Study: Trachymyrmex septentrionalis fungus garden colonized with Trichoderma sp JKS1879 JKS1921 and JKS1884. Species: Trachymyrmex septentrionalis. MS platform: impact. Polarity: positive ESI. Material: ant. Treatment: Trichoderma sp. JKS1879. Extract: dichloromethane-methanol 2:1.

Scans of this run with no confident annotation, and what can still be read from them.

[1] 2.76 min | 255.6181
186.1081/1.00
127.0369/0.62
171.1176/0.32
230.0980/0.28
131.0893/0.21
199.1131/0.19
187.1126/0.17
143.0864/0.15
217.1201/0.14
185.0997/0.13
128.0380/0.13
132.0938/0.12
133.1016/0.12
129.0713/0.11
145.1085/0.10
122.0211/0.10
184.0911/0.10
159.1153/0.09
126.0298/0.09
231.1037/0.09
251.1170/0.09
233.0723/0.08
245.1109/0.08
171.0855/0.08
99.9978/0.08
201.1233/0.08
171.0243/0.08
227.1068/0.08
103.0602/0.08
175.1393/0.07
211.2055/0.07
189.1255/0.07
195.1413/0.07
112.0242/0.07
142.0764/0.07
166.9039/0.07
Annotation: No confident match or formula.

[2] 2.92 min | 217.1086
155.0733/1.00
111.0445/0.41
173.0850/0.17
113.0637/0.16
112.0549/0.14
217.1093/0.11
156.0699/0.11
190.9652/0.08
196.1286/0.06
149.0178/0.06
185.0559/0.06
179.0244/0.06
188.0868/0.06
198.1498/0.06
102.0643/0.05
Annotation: Tentative formulas, best first: C11H13N4O+ (score 0.28, explains 47%).

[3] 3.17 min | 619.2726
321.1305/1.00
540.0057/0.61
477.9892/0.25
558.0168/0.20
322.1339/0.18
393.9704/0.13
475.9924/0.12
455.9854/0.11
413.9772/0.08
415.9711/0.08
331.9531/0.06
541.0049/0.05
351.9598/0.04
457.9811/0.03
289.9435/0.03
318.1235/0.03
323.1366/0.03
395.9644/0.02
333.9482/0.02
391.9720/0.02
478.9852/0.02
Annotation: The ion is C30H44NaO12+. Much of the strong signal is not assigned to this ion.

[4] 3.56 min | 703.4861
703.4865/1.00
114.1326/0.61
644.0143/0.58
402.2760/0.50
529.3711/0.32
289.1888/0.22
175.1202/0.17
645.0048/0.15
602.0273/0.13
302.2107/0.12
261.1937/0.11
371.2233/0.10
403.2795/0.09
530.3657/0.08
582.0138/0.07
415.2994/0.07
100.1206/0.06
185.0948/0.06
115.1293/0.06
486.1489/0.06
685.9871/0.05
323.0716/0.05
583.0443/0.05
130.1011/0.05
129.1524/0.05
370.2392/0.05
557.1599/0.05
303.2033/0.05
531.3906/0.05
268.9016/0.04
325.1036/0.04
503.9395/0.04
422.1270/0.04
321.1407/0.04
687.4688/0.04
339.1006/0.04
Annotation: Tentative composition C36H63N8O6+. Confidence 0.58.
Peak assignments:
  703.4865 = precursor
  529.3711 = C25H49N6O6+
  321.1407 = C23H17N2+
  261.1937 = C11H25N4O3+
  185.0948 = C11H11N3+•
  175.1202 = C6H15N4O2+
Candidates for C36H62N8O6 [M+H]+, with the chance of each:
  0.38 CCC(C)C(C(=O)NC(CCCN=C(N)N)C(=O)O)N(C)C(=O)C(CC(C)C)NC(=O)C(Cc1ccccc1)NC(=O)C(CC(C)C)N(C)C
  0.62 other

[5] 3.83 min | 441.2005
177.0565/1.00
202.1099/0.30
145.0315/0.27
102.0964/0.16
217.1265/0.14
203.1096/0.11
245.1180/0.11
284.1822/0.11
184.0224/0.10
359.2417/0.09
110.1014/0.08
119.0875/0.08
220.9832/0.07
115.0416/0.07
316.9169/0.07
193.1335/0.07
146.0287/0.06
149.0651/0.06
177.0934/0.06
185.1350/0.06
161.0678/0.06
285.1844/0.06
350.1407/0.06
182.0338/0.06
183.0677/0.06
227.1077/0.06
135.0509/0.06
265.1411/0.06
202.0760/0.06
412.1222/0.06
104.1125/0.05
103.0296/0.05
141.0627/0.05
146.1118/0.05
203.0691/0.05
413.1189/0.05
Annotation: [M+H]+ of C24H28N2O6; probably Diferuloyl putrescine, COc1cc(C=CC(=O)NCCCCNC(=O)C=Cc2ccc(O)c(OC)c2)ccc1O or a near isomer. Confidence 0.75.
Peak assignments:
  350.1407 = C21H20NO4+
  265.1411 = C10H21N2O6+
  245.1180 = C15H17O3+
  227.1077 = C15H15O2+
  202.1099 = C9H16NO4+
  193.1335 = C11H17N2O+
  185.1350 = C14H17+
  177.0565 = C10H9O3+
Candidates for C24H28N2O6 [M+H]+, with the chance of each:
  0.43 Diferuloyl putrescine, COc1cc(C=CC(=O)NCCCCNC(=O)C=Cc2ccc(O)c(OC)c2)ccc1O
  0.06 COc1cc(C=CC(=O)N(CCCCN)C(=O)C=Cc2ccc(O)c(OC)c2)ccc1O
  0.04 COc1ccc(C=CC(=O)NCCCCNC(=O)C=Cc2ccc(OC)c(O)c2)cc1O
  0.47 other

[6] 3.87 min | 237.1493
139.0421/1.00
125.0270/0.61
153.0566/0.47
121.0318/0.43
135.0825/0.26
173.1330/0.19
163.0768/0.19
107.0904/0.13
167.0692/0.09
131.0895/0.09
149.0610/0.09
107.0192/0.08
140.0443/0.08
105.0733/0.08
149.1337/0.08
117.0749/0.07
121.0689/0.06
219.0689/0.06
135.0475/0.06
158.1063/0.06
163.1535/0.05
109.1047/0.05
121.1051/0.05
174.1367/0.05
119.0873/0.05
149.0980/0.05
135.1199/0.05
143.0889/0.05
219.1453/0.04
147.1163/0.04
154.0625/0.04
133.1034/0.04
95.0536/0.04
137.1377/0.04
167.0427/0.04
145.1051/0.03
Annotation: Likely formula C14H20O3 ([M+H]+, ion C14H21O3+). Much of the strong signal is not assigned to this ion.

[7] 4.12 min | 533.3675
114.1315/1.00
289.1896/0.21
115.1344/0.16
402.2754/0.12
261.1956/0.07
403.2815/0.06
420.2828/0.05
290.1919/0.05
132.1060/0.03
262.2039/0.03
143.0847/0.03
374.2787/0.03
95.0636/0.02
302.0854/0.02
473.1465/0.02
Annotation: Tentative composition C29H49N4O5+. Much of the strong signal is not assigned to this ion.

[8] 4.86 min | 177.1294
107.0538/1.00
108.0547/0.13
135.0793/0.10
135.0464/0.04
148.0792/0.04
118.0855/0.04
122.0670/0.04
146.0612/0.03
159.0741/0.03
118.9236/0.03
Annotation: Tentative formulas, best first: C9H21OS+ (score 0.16, explains 33%).

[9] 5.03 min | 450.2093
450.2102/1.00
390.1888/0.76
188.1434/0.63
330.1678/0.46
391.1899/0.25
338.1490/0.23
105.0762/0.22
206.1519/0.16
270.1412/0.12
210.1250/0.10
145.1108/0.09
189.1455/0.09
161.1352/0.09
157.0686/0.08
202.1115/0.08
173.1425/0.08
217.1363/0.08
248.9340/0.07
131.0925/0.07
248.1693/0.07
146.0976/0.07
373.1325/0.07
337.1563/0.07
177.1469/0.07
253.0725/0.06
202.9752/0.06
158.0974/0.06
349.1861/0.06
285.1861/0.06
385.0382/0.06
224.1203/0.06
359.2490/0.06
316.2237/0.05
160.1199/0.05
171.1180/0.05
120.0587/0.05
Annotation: Precursor loses C2H4O2 to 390.1888. Fragments with one fitting formula: 171.1180 C13H15+, 158.0974 C11H12N+, 146.0976 C10H12N+.

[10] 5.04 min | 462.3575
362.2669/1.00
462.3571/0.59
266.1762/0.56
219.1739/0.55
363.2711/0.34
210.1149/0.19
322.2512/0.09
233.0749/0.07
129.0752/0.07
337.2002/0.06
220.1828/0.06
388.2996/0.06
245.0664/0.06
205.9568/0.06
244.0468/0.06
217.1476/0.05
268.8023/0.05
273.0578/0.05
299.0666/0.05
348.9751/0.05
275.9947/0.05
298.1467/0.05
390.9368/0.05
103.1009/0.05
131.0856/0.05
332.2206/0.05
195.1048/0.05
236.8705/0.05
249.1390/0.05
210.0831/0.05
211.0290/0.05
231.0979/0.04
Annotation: Tentative composition C28H48NO4+. Confidence 0.57.
Peak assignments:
  462.3571 = precursor
  266.1762 = C15H24NO3+
  219.1739 = C15H23O+
  210.1149 = C11H16NO3+
  131.0856 = C10H11+

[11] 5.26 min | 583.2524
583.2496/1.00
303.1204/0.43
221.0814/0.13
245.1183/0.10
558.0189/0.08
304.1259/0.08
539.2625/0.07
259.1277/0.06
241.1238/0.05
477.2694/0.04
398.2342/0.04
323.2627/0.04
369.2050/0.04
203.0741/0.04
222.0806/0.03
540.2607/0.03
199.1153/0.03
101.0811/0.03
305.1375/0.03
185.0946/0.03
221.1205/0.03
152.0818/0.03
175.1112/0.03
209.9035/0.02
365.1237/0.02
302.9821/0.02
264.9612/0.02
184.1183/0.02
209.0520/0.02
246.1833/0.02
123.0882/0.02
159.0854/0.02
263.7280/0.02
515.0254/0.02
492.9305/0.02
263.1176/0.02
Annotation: The ion is C30H40NaO10+. This scan alone may not settle the call. Confidence 0.97.
Peak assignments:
  583.2496 = precursor
  539.2625 = C29H40NaO8+
  369.2050 = C21H30NaO4+
  305.1375 = C15H22NaO5+
  245.1183 = C15H17O3+
  241.1238 = C16H17O2+
  185.0946 = C11H14NaO+
  175.1112 = C10H16NaO+

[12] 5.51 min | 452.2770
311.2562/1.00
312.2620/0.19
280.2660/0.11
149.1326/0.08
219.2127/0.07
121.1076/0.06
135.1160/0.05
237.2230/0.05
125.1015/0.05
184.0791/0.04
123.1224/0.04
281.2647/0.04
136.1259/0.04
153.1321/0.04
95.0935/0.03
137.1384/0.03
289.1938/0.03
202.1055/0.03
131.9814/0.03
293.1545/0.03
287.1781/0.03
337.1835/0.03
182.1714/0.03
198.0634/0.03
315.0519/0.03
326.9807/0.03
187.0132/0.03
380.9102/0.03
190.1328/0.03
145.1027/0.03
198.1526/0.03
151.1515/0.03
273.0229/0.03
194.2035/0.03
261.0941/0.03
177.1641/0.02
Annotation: The ion is C21H43NO7P+.

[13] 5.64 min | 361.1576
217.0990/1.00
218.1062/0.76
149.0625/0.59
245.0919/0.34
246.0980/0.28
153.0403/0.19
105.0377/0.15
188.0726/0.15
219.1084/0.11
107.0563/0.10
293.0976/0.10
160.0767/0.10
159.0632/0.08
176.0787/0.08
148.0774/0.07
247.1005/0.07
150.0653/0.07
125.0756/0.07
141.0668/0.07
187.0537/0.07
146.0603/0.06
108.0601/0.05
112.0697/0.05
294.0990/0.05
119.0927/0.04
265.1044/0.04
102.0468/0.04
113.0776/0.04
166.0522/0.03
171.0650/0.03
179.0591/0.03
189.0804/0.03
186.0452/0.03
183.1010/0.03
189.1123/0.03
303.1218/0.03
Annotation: [M+H]+ of C19H24N2O3S; probably Fusaperazine E, CSC1C(=O)N(C)C(=Cc2ccc(OCC=C(C)C)cc2)C(=O)N1C or a near isomer. Confidence 0.87.
Peak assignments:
  293.0976 = C14H17N2O3S+
  246.0980 = C14H16NOS+
  245.0919 = C13H13N2O3+
  218.1062 = C12H14N2O2+•
  217.0990 = C12H13N2O2+
  188.0726 = C11H10NO2+
  187.0537 = C7H11N2O2S+
  160.0767 = C10H10NO+
  148.0774 = C9H10NO+
  146.0603 = C9H8NO+
  141.0668 = C6H9N2O2+
  105.0377 = C4H9OS+
Candidates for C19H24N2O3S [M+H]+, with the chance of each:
  0.48 Fusaperazine E, CSC1C(=O)N(C)C(=Cc2ccc(OCC=C(C)C)cc2)C(=O)N1C
  0.52 other

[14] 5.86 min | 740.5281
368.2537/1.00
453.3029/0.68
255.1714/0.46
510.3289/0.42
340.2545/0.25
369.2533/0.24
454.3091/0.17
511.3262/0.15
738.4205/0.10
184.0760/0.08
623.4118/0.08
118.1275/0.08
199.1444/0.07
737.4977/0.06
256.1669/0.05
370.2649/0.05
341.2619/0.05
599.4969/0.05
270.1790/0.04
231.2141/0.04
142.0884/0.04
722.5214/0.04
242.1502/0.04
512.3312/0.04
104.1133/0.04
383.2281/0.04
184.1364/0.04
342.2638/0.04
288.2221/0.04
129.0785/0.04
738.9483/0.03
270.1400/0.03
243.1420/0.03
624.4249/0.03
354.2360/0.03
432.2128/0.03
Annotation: Likely formula C37H69N7O8 ([M+H]+, ion C37H70N7O8+). Confidence 0.88.
Peak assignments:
  722.5214 = C37H68N7O7+
  623.4118 = C31H55N6O7+
  599.4969 = C36H63N4O3+
  453.3029 = C18H41N6O7+
  370.2649 = C21H32N5O+
  341.2619 = C22H33N2O+
  340.2545 = C22H32N2O+•
  270.1790 = C8H24N5O5+
  256.1669 = C12H22N3O3+
  255.1714 = C13H23N2O3+
  199.1444 = C10H19N2O2+
  184.0760 = C12H10NO+

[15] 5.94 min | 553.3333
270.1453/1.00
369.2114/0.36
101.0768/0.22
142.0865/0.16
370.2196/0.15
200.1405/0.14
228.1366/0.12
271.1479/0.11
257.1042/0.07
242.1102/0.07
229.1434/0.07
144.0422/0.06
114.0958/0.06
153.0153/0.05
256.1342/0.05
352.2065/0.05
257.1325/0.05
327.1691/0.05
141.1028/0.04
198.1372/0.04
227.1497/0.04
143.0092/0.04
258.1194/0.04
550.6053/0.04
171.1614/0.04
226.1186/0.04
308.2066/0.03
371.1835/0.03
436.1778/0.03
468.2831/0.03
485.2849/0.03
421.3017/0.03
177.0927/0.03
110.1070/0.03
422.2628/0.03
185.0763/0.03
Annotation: Tentative composition C26H45N6O7+. This scan alone may not settle the call. Confidence 0.79.
Peak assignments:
  369.2114 = C12H29N6O7+
  327.1691 = C14H23N4O5+
  270.1453 = C12H20N3O4+
  258.1194 = C9H16N5O4+
  257.1325 = C20H17+
  256.1342 = C16H18NO2+
  242.1102 = C5H16N5O6+
  228.1366 = C10H18N3O3+
  227.1497 = C10H19N4O2+
  200.1405 = C9H18N3O2+
  143.0092 = C4H3N2O4+
  142.0865 = C7H12NO2+
  141.1028 = C7H13N2O+

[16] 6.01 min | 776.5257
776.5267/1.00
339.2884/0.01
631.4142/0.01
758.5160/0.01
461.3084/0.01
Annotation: [M+Na]+ of C38H71N7O8; a weak lead is Hypocrin NPDG C, CCCCCCCC(=O)NC(C)(C)C(=O)NCC(=O)NC(CC(C)C)C(=O)NC(C)(C)C(=O)NCC(=O)NC(C(=O)NC(CO)CC(C)C)C(C)CC or something close to it. This ion alone may not settle the call. Confidence 0.51.
Peak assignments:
  776.5267 = precursor
  758.5160 = C38H69N7NaO7+
